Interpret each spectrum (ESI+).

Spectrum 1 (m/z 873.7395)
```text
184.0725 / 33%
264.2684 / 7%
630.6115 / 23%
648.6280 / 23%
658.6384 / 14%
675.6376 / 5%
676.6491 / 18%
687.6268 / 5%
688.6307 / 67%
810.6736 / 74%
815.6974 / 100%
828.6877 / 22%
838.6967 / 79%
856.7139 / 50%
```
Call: Losses from the precursor: NH3 to 856.7139, C2H7N to 828.6877. Retention time: 495 s.

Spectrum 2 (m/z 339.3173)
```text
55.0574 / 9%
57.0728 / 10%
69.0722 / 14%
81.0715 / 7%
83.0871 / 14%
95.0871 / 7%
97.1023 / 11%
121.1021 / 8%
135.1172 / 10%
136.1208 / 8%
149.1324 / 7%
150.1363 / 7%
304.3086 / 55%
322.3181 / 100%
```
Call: Fragments with one fitting formula: 135.1172 C10H15+, 121.1021 C9H13+, 97.1023 C7H13+. Retention time: 282 s.

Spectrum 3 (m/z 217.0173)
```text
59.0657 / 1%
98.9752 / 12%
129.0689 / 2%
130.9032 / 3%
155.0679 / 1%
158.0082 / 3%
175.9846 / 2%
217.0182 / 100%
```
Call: Reads as iron adduct ion (FeC10H11NO+). Retention time: 213 s.

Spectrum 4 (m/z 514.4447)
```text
55.0539 / 3%
83.0872 / 7%
100.1133 / 100% (C6H14N+)
116.9731 / 3%
119.0821 / 4%
415.2102 / 19%
441.3084 / 3%
456.3534 / 3%
514.4478 / 90% (C30H60NO5+ (precursor))
```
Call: Tentative composition C30H60NO5+. This scan alone may not settle the call. Retention time: 271 s.

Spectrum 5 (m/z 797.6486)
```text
184.0729 / 100% (C5H15NO4P+)
185.0755 / 6%
614.5313 / 4% (C36H73NO4P+)
654.5587 / 4% (C39H77NO4P+)
655.5576 / 7%
656.5636 / 69%
738.5298 / 4%
```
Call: Tentative composition C46H90N2O6P+. Retention time: 439 s.

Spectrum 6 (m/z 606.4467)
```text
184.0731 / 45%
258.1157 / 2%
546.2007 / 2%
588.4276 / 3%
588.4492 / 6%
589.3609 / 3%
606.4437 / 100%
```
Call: Ranked ion formulas (unconfirmed): C32H65NO7P+, score 0.15. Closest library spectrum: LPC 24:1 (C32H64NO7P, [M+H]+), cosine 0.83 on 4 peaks; too weak to name it. Retention time: 258 s.

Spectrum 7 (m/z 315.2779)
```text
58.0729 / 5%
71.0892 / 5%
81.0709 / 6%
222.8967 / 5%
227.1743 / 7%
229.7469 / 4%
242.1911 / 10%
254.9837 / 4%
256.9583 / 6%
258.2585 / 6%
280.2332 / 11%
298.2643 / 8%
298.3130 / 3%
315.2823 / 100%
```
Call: Fragments with one fitting formula: 81.0709 C6H9+. Retention time: 172 s.

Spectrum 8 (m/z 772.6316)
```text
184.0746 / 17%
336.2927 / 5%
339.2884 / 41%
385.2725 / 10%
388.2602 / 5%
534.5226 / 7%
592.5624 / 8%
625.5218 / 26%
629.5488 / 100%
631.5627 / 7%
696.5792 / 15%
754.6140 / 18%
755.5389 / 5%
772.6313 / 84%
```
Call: Tentative composition C43H87N3O6P+. Another ion of the same compound would help confirm this. Retention time: 395 s.

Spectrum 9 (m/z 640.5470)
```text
337.2737 / 7% (C21H37O3+)
338.2759 / 14%
339.2851 / 19%
340.2925 / 18%
341.2972 / 21%
342.3097 / 16%
343.3099 / 10%
367.2815 / 7%
369.2992 / 10% (C22H41O4+)
395.3146 / 10% (C24H43O4+)
521.4552 / 17% (C33H61O4+)
604.5334 / 5% (C38H70NO4+ (loss of 2 H2O))
605.5369 / 100% (C38H71NO4+•)
623.5472 / 6%
```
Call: Tentative composition C38H74NO6+. Retention time: 494 s.

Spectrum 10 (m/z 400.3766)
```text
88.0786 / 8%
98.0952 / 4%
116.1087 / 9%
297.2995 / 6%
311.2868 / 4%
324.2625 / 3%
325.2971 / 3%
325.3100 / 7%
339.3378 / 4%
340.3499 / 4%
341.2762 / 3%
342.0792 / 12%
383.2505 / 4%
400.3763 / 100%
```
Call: Tentative composition C24H50NO3+. Retention time: 273 s.

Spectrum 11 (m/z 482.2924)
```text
133.0863 / 4%
283.1736 / 11% (C12H27O7+)
288.2903 / 4% (C17H38NO2+)
339.2898 / 21% (C21H39O3+)
340.2915 / 19%
341.2684 / 72% (C20H37O4+)
341.2935 / 100%
465.3785 / 6%
```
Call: Tentative composition C22H44NO10+. This spectrum alone may not be enough to confirm it. Retention time: 106 s.

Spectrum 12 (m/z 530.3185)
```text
120.9658 / 9%
164.0072 / 12%
341.3028 / 4%
367.2818 / 27%
389.3028 / 100% (C25H41O3+)
441.2365 / 14%
487.2410 / 33%
512.3142 / 8% (C27H47NO6P+ (loss of H2O))
```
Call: Tentative composition C27H49NO7P+. Likely class: Glycerophospholipids. This scan alone may not settle the call. Retention time: 115 s.

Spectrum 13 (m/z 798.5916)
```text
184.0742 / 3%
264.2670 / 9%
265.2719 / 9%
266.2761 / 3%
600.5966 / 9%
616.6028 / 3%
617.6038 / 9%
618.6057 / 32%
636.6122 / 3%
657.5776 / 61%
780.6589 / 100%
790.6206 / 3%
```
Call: Composition C45H85NO8P+; not identified further. Retention time: 461 s.

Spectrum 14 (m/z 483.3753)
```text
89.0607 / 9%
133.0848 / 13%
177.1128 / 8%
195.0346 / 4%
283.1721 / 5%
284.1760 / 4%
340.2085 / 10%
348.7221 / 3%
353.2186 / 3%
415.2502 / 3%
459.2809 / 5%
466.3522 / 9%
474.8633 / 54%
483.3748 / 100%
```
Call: Losses from the precursor: NH3 to 466.3522. Fragments with one fitting formula: 89.0607 C4H9O2+. Retention time: 236 s.

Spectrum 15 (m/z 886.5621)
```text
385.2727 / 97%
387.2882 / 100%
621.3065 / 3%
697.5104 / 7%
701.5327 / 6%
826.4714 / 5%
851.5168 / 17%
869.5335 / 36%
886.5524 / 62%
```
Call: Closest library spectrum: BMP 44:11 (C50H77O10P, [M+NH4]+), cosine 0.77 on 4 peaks; too weak to name it. Retention time: 294 s.

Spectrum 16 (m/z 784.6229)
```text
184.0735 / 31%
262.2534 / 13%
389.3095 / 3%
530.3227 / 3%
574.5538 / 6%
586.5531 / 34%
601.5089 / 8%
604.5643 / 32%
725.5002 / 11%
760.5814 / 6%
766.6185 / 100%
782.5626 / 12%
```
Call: Losses from the precursor: H2O to 766.6185, C6H12O6 to 604.5643. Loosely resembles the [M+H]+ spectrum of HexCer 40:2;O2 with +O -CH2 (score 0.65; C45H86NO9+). Retention time: 428 s.

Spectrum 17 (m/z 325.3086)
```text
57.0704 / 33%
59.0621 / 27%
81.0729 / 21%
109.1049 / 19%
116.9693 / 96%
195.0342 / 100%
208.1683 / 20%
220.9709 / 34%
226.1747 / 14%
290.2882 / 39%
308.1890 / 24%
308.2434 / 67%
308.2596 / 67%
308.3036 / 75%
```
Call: Fragments with one fitting formula: 57.0704 C4H9+. Retention time: 249 s.

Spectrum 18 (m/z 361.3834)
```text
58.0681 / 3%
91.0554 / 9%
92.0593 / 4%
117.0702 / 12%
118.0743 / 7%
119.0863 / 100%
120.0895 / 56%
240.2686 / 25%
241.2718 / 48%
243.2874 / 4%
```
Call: Fragments with one fitting formula: 119.0863 C9H11+, 117.0702 C9H9+, 91.0554 C7H7+. Retention time: 123 s.

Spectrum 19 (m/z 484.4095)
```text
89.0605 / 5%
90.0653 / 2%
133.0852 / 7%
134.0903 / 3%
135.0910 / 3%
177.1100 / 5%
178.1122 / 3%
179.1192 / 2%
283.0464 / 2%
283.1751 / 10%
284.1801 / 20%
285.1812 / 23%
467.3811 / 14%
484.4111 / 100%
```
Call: Tentative composition C25H56NO7+. What was isolated is the M+2 isotope of that ion. Retention time: 129 s.

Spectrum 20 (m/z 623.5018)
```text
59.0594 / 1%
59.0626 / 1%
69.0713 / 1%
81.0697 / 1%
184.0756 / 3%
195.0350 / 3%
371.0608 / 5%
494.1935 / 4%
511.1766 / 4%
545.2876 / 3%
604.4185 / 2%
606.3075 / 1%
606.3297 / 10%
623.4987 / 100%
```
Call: Fragments with one fitting formula: 81.0697 C6H9+, 59.0594 C2H7N2+. Retention time: 312 s.

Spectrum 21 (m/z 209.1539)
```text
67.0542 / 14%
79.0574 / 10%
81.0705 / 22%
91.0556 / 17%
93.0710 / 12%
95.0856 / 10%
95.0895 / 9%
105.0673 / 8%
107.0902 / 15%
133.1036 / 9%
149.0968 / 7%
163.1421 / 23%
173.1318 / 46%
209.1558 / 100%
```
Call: Fragments with one fitting formula: 149.0968 C10H13O+, 95.0856 C7H11+, 93.0710 C7H9+, 81.0705 C6H9+, 67.0542 C5H7+. Retention time: 190 s.

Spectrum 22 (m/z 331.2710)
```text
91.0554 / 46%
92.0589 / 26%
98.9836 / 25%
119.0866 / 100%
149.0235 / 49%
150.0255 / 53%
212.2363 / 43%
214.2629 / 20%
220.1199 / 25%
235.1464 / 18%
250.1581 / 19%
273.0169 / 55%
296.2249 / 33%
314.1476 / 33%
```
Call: Fragments with one fitting formula: 119.0866 C9H11+, 91.0554 C7H7+. Retention time: 96 s.

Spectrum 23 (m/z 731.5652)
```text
184.0731 / 4% (C5H15NO4P+)
339.2892 / 16% (C21H39O3+)
340.2930 / 34%
341.2955 / 32%
342.2986 / 14%
390.2767 / 7%
391.2784 / 14%
392.2823 / 16%
393.2845 / 8%
588.5414 / 5%
589.5438 / 5%
590.5489 / 21% (C38H72NO3+)
713.5552 / 3% (C40H78N2O6P+ (loss of H2O))
731.5649 / 100% (C40H80N2O7P+ (precursor))
```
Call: Tentative composition C40H80N2O7P+. Retention time: 440 s.

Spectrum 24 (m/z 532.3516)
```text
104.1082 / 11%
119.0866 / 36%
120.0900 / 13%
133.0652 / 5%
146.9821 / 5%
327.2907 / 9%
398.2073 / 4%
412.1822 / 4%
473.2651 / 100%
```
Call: Fragments with one fitting formula: 119.0866 C9H11+, 104.1082 C5H14NO+. Ranked ion formulas (unconfirmed): C33H46N3O3+, score 0.09. Retention time: 134 s.

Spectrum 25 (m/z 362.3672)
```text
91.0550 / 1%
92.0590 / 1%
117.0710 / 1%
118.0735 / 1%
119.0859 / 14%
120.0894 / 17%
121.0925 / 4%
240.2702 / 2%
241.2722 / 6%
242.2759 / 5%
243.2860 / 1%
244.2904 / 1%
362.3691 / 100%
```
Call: Fragments with one fitting formula: 119.0859 C9H11+, 117.0710 C9H9+, 91.0550 C7H7+. Retention time: 145 s.

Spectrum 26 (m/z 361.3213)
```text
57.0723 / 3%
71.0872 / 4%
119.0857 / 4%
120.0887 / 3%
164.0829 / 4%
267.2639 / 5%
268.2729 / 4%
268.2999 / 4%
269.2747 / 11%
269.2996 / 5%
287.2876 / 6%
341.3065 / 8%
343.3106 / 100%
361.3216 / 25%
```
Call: Tentative composition C21H43O4+. What was isolated is the M+2 isotope of that ion. Retention time: 229 s.

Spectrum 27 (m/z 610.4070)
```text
155.0105 / 5% (C3H8O5P+)
221.0888 / 3%
355.0679 / 8%
425.3992 / 86% (C27H53O3+)
438.3972 / 8% (C27H52NO3+)
505.3648 / 19% (C27H54O6P+)
592.3953 / 22% (C30H59NO8P+ (loss of H2O))
593.2826 / 4%
610.4066 / 100% (C30H61NO9P+ (precursor))
```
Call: Likely the lipid LPS 24:0 (C30H60NO9P, [M+H]+). Retention time: 256 s.

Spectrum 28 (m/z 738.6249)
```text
155.1071 / 1%
237.2186 / 1%
439.3415 / 7% (C26H47O5+)
465.3551 / 34% (C28H49O5+)
467.3707 / 27% (C28H51O5+)
493.3848 / 8%
534.3892 / 3%
549.4825 / 30%
738.6148 / 100%
```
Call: Tentative composition C44H84NO7+. Retention time: 486 s.

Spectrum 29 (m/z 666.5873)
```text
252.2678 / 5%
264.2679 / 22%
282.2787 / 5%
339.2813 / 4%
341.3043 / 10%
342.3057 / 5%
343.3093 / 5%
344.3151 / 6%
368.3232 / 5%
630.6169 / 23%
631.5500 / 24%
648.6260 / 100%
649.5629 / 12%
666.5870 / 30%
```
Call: Losses from the precursor: NH3 to 649.5629, HCl to 630.6169. Retention time: 491 s.

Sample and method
Organism or sample type: Mus musculus
Time: 36 weeks of age
Method: QTOF positive mode
Treatment: control diet
Strain: BTBR
Material: sciatic nerve
Genotype: ob/+ heterozygote
Dataset: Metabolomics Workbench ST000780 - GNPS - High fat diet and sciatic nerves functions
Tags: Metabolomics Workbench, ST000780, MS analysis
